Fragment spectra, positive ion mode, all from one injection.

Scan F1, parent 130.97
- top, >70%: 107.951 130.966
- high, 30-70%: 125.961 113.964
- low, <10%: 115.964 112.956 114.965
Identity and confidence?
Reads as inorganic or metal-containing ion. Estimated probability 0.80. RT 11.7 min.

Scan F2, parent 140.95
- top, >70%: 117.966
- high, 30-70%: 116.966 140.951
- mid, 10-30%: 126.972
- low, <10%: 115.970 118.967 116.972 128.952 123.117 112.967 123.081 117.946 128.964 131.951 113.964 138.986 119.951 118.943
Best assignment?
Reads as inorganic or metal-containing ion. Estimated probability 0.80. RT 11.7 min.

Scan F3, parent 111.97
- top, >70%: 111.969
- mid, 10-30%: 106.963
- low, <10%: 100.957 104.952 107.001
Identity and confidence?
Reads as inorganic or metal-containing ion. Estimated probability 0.80. RT 11.7 min.

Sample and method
Listed for the study as a whole: Homo sapiens, Felis catus
Instrument: qExactive
Preparation in this study: Swabs extracted 2 h in 70% methanol, dried, redissolved in methanol; Vanquish UHPLC C18 Kinetex column, water/acetonitrile with 0.1% formic acid gradient, QExactive positive mode data-dependent MS/MS.
This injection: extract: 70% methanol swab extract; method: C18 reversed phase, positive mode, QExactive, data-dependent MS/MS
Dataset: Fermentation Festival Samples GNPS
